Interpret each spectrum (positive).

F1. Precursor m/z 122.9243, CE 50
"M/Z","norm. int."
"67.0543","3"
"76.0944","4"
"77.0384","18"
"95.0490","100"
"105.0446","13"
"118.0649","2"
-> No confident formula. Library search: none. The spectrum may be mixed. tR 7.6 min.

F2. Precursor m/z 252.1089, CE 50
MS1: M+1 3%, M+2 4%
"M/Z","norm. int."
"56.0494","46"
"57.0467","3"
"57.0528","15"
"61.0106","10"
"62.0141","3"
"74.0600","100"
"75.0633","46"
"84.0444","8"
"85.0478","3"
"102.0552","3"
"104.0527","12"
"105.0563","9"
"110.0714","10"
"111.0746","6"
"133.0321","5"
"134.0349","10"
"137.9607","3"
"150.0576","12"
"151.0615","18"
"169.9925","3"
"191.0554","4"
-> [M+H]+ of C9H18N2O4S; probably Thr-Met, CSCCC(NC(=O)C(N)C(C)O)C(=O)O or a near isomer. Class: Carboxylic acids and derivatives. What was isolated is the M+1 isotope of that ion. (p = 0.70). tR 7.7 min.

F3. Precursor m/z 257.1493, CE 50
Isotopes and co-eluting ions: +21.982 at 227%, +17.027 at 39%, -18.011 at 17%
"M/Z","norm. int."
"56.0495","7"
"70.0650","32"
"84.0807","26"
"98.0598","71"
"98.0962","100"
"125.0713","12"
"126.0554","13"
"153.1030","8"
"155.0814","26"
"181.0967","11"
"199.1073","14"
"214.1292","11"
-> Best ion formula, uncertain: C12H21N2O4+. (p = 0.53). tR 7.8 min.
Assigned peaks: 199.1073 C9H15N2O3+ (C3H6O lost); 181.0967 C9H13N2O2+ (C3H8O2 lost); 155.0814 C7H11N2O2+; 153.1030 C8H13N2O+; 126.0554 C6H8NO2+; 125.0713 C6H9N2O+; 98.0962 C6H12N+; 98.0598 C5H8NO+; 84.0807 C5H10N+; 70.0650 C4H8N+; 56.0495 C3H6N+

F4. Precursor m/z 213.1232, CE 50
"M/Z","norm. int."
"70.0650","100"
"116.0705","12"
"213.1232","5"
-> [M+H]+ of C10H16N2O3; probably Pro-Pro, O=C(O)C1CCCN1C(=O)C1CCCN1 or a near isomer. Class: Carboxylic acids and derivatives. (p = 0.74). tR 7.8 min.
Assigned peaks: 213.1232 C10H17N2O3+ (precursor); 116.0705 C5H10NO2+ (C5H7NO lost); 70.0650 C4H8N+
Structure candidates for C10H16N2O3 [M+H]+, most likely first: Pro-Pro, O=C(O)C1CCCN1C(=O)C1CCCN1, p=0.74; something else, p=0.26

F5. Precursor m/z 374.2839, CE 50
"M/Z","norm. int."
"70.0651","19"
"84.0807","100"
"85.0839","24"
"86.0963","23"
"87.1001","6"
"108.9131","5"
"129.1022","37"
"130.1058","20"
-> Tentatively Leu-Lys-Leu, CC(C)CC(N)C(=O)NC(CCCCN)C(=O)NC(CC(C)C)C(=O)O or a related isomer (C18H36N4O4, [M+H]+). Class: Polypeptides. What was isolated is the M+1 isotope of that ion. (p = 0.52). tR 7.8 min.

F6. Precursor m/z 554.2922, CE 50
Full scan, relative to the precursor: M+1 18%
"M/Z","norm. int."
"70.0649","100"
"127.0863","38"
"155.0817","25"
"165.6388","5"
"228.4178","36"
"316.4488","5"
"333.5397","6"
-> Likely formula C24H39N7O8 ([M+H]+, ion C24H40N7O8+). Class: Polypeptides. (p = 0.93). tR 7.9 min.
Assigned peaks: 155.0817 C7H11N2O2+; 127.0863 C6H11N2O+; 70.0649 C4H8N+
Structure candidates for C24H39N7O8 [M+H]+, most likely first: CC(NC(=O)C1CCCN1C(=O)CNC(=O)C(NC(=O)C1CCCN1C(=O)CN)C(C)C)C(=O)NCC(=O)O (in silico), p=0.13; something else, p=0.87

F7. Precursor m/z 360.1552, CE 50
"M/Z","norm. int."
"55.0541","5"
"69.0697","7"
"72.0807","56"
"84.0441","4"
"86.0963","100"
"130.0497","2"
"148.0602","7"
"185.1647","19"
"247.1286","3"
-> Tentative formulas, best first: C18H22N3O5+ 0.90. Top candidate: [M+H]+ of C18H21N3O5. Under C18H22N3O5+: main product ions: 148.0602 C5H10NO4+, 86.0963 C5H12N+, 84.0441 C4H6NO+, 72.0807 C4H10N+, 69.0697 C5H9+, 55.0541 C4H7+. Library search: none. The spectrum may be mixed. tR 7.9 min.

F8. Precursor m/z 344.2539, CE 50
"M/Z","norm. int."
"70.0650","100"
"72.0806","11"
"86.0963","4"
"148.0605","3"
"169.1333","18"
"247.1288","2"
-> Best ion formula, uncertain: C17H34N3O4+. (p = 0.51) The spectrum may be mixed. tR 8.1 min.
Assigned peaks: 169.1333 C9H17N2O+; 72.0806 C4H10N+; 70.0650 C4H8N+

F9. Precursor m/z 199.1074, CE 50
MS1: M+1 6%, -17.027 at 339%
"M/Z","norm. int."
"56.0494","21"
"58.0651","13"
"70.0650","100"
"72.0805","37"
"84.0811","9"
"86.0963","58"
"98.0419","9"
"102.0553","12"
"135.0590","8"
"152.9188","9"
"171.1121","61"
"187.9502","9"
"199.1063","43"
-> Likely formula C9H14N2O3 ([M+H]+, ion C9H15N2O3+). Class: Carboxylic acids and derivatives. (p = 0.71). tR 8.2 min.
Assigned peaks: 199.1063 C9H15N2O3+ (precursor); 171.1121 C8H15N2O2+ (CO lost); 102.0553 C4H8NO2+ (C5H7NO lost); 86.0963 C5H12N+; 84.0811 C5H10N+; 72.0805 C4H10N+; 70.0650 C4H8N+; 58.0651 C3H8N+; 56.0494 C3H6N+

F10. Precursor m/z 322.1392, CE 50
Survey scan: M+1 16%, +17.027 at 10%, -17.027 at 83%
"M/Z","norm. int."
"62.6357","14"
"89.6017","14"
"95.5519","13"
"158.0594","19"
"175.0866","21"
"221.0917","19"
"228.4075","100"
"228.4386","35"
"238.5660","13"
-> Likely formula C15H19N3O5 ([M+H]+, ion C15H20N3O5+). Much of the strong signal is not assigned to this ion. tR 8.2 min.

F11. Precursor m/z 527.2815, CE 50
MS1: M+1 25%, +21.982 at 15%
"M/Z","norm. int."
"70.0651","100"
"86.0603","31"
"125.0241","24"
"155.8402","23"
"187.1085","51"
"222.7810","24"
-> Best ion formula, uncertain: C23H39N6O8+. A better scan would help confirm this. (p = 0.87). tR 8.2 min.
Assigned peaks: 187.1085 C8H15N2O3+; 125.0241 C6H5O3+; 86.0603 C4H8NO+; 70.0651 C4H8N+

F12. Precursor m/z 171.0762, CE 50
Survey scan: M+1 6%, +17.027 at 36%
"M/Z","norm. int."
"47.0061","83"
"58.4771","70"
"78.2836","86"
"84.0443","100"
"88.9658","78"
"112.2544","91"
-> The ion is C7H11N2O3+. Much of the strong signal is not assigned to this ion. tR 8.2 min.

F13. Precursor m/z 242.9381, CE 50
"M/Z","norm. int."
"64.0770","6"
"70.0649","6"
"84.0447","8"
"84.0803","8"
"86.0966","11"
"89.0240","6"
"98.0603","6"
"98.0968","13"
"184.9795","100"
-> No confident formula. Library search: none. tR 8.2 min.

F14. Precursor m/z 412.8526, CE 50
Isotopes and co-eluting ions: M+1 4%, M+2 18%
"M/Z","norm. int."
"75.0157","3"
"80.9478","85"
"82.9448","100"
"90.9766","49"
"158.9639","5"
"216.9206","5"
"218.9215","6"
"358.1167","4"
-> Reads as inorganic or metal-containing ion. (p = 0.80). tR 8.3 min.

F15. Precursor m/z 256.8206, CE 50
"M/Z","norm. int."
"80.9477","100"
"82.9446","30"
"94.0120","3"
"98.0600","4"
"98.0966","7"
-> Reads as inorganic or metal-containing ion. (p = 0.80). tR 8.4 min.

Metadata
Organism or sample type: Escherichia coli
Acquired on: Thermo Orbitrap Exploris 240
Material: culture supernatant
Strain: clinical isolate
Dose: 4x MIC
Time: 2 h
Sample: treatment: 4MIC CZA - 0MIC TGC; timepoint: 2h
Project: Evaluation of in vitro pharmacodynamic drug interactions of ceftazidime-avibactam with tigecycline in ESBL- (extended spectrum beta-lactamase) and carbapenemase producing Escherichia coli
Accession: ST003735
